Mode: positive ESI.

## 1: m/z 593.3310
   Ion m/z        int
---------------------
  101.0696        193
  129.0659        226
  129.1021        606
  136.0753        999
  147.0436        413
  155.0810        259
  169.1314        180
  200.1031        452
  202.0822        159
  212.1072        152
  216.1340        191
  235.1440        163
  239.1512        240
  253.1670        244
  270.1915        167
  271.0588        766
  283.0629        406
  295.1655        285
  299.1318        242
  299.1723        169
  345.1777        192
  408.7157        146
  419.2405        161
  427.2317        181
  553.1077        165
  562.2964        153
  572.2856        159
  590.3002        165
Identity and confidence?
Best ion formula, uncertain: C33H45N4O6+. This spectrum alone may not be enough to confirm it. Confidence 0.59. It comes off at 296 s.
Peak assignments: 427.2317 C23H31N4O4+; 419.2405 C24H35O6+; 345.1777 C14H25N4O6+; 299.1723 C13H23N4O4+; 299.1318 C21H17NO+•; 295.1655 C15H23N2O4+; 253.1670 C12H21N4O2+; 239.1512 C11H19N4O2+; 235.1440 C13H19N2O2+; 216.1340 C9H18N3O3+; 212.1072 C14H14NO+; 202.0822 C7H12N3O4+; 200.1031 C8H14N3O3+; 155.0810 C7H11N2O2+; 147.0436 C9H7O2+; 136.0753 C8H10NO+; 129.0659 C5H9N2O2+

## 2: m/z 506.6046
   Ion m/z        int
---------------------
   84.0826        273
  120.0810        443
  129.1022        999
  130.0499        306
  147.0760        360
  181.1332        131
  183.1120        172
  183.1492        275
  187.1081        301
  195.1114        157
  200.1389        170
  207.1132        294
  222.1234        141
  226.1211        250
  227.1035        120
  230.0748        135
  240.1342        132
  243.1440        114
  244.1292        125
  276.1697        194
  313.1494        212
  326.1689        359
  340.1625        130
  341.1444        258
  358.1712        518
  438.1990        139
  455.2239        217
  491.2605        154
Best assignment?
By mass alone: 147.0760 C5H11N2O3+, 130.0499 C5H8NO3+. No confident formula. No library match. It comes off at 292 s.

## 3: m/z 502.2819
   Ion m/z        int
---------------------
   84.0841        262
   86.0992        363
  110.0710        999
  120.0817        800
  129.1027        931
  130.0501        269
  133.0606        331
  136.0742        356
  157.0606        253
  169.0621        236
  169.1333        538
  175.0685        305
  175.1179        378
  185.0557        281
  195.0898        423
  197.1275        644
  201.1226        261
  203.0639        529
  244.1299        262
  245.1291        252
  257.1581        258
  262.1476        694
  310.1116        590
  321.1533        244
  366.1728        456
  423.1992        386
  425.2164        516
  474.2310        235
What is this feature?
By mass alone: 157.0606 C6H9N2O3+, 130.0501 C5H8NO3+, 110.0710 C5H8N3+. No confident formula. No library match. It comes off at 291 s.

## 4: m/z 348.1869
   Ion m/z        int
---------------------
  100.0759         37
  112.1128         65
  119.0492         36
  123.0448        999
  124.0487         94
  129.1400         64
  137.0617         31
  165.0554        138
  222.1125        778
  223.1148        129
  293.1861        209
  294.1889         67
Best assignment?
By mass alone: 123.0448 C7H7O2+, 112.1128 C7H14N+. No confident formula. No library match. It comes off at 294 s.

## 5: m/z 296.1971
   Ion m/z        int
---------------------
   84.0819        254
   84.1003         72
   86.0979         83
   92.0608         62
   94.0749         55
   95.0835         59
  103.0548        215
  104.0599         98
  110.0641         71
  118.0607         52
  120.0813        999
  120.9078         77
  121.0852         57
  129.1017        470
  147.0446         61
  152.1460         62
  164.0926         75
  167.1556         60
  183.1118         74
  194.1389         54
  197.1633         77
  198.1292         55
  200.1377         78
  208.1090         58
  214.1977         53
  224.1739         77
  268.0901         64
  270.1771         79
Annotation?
Best ion formula, uncertain: C15H26N3O3+. A better scan would help confirm this. Confidence 0.82. It comes off at 294 s.
Peak assignments: 208.1090 C10H14N3O2+ (C5H12O lost); 198.1292 C14H16N+ (CH10N2O3 lost); 183.1118 C9H15N2O2+; 167.1556 C10H19N2+; 147.0446 C9H7O2+; 118.0607 C3H8N3O2+; 103.0548 C8H7+; 84.0819 C5H10N+

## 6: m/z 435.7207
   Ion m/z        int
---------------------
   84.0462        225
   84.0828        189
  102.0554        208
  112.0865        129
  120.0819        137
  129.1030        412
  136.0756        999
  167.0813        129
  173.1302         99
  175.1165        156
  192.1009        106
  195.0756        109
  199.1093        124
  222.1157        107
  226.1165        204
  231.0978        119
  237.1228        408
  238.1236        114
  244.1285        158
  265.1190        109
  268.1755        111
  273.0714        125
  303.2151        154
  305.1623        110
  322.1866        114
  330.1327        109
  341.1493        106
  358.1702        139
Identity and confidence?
By mass alone: 112.0865 C5H10N3+, 102.0554 C4H8NO2+. No confident formula. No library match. It comes off at 296 s.

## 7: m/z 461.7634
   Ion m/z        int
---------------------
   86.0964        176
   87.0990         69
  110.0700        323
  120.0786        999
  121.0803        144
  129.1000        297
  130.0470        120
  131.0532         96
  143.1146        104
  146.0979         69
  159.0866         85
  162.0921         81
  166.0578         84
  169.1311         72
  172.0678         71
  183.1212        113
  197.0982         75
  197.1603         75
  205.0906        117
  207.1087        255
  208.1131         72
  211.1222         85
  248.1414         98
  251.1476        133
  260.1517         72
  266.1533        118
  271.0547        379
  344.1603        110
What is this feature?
By mass alone: 86.0964 C5H12N+. No confident formula. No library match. It comes off at 299 s.

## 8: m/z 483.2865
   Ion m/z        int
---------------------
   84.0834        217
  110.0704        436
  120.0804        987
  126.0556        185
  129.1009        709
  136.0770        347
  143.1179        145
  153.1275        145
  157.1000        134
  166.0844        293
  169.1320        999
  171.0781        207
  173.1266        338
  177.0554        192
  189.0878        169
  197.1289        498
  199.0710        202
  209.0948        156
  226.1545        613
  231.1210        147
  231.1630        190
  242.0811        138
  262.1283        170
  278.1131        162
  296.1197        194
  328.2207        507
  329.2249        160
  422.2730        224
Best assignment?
By mass alone: 136.0770 C8H10NO+, 126.0556 C6H8NO2+. No confident formula. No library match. It comes off at 289 s.

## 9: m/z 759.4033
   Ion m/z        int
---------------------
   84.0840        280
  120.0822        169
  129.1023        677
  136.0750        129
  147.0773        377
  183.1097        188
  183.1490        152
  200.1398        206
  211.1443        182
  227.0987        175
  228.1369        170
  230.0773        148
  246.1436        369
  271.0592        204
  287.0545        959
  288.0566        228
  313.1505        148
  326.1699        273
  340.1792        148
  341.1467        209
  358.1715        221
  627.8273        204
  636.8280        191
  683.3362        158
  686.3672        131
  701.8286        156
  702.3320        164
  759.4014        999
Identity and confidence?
No confident formula. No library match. It comes off at 293 s.

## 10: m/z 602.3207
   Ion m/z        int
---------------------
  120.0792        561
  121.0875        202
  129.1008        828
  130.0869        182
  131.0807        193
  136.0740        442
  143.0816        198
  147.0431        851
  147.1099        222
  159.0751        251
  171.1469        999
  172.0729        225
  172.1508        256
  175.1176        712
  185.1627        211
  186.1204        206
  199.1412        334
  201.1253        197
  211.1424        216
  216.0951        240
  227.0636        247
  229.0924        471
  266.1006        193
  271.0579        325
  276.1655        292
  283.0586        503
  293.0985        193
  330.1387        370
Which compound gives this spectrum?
By mass alone: 131.0807 C5H11N2O2+, 130.0869 C6H12NO2+. No confident formula. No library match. It comes off at 297 s.

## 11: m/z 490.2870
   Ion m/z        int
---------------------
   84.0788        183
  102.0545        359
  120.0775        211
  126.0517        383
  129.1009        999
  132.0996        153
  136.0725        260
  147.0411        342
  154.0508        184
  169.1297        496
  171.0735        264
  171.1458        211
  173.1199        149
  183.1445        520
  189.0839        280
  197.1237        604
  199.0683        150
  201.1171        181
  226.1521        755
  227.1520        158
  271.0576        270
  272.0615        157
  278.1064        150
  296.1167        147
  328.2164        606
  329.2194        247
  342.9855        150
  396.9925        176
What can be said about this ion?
By mass alone: 154.0508 C7H8NO3+, 102.0545 C4H8NO2+. No confident formula. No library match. It comes off at 301 s.

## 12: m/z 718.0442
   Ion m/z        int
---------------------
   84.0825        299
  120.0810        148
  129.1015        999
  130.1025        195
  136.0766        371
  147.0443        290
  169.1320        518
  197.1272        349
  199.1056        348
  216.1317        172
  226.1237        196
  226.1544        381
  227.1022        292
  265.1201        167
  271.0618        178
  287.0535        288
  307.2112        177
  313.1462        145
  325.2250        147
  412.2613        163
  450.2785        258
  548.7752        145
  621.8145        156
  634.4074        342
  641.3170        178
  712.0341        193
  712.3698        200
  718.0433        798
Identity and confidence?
By mass alone: 136.0766 C8H10NO+. No confident formula. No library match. It comes off at 291 s.

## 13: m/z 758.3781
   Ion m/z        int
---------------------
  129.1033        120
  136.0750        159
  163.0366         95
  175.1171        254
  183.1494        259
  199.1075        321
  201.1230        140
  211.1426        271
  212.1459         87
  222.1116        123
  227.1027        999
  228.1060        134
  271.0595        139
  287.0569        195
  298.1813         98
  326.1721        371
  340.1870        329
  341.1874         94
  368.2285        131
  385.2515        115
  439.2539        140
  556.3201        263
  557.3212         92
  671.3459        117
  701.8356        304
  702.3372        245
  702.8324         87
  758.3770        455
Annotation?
No confident formula. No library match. It comes off at 295 s.

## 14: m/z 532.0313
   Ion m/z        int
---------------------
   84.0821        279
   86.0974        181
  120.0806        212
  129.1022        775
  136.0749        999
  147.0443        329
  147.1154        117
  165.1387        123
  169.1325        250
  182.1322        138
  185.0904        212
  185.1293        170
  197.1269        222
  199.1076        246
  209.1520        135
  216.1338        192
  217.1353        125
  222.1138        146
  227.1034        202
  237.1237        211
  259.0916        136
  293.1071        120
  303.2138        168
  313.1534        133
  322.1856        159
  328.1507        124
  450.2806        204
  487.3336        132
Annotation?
By mass alone: 165.1387 C10H17N2+, 86.0974 C5H12N+. No confident formula. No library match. It comes off at 293 s.

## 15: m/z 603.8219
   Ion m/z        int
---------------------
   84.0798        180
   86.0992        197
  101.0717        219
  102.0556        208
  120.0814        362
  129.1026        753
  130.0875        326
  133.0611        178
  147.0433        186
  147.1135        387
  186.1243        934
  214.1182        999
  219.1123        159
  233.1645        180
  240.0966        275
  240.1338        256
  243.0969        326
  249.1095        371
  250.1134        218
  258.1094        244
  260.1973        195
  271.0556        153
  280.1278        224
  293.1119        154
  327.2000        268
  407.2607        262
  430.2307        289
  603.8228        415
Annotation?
By mass alone: 130.0875 C6H12NO2+, 102.0556 C4H8NO2+, 101.0717 C4H9N2O+, 84.0798 C5H10N+. No confident formula. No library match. It comes off at 288 s.

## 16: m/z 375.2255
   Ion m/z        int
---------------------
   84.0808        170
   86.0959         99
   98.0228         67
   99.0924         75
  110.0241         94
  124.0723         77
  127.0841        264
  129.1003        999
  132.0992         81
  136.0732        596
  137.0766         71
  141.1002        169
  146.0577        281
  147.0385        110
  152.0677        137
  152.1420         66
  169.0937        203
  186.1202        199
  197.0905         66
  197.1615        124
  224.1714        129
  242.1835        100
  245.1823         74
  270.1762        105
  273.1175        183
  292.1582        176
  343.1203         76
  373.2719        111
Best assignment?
By mass alone: 110.0241 C5H4NO2+, 99.0924 C5H11N2+, 86.0959 C5H12N+, 84.0808 C5H10N+. No confident formula. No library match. It comes off at 300 s.

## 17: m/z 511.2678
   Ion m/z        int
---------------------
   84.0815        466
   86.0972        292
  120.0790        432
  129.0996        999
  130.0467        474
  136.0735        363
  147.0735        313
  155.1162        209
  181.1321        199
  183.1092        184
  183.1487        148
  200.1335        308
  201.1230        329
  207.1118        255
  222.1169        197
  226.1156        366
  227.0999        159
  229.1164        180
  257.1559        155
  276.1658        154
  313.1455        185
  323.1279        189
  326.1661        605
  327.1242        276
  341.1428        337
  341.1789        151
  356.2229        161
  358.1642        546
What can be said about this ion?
By mass alone: 86.0972 C5H12N+, 84.0815 C5H10N+. No confident formula. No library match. It comes off at 301 s.

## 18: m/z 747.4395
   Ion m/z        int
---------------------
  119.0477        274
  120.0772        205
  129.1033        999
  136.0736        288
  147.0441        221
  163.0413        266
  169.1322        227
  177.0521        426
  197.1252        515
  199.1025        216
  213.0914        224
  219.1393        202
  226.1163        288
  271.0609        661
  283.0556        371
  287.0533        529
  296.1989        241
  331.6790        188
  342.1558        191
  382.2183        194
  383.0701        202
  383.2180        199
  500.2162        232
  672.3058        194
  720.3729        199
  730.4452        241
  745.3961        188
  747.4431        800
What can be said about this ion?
C36H59N8O9+; most likely C36H58N8O9 as [M+H]+. No structure assigned. Likely class: Carboxylic acids and derivatives. A better scan would help confirm this. Confidence 0.86. It comes off at 288 s.
Peak assignments: 747.4431 precursor; 500.2162 C24H30N5O7+; 219.1393 C14H19O2+; 213.0914 C14H13O2+; 147.0441 C9H7O2+; 119.0477 C6H5N3+•

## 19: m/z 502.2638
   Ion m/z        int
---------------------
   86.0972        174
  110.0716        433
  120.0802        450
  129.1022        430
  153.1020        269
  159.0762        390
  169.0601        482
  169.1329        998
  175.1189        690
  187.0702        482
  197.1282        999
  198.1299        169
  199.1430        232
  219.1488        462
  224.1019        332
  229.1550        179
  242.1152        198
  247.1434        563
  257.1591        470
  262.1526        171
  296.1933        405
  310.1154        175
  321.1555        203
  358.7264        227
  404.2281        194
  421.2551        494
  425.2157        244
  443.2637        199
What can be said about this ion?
By mass alone: 159.0762 C6H11N2O3+, 86.0972 C5H12N+. No confident formula. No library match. It comes off at 290 s.

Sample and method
Organism: Solanum tuberosum
Mass spectrometer: maXis Impact
Method: C18 reversed-phase, positive polarity, maXis Impact
Treatment: Microwaved
Material: potato tuber
Flesh color: Red
Strain: All Red
Dataset: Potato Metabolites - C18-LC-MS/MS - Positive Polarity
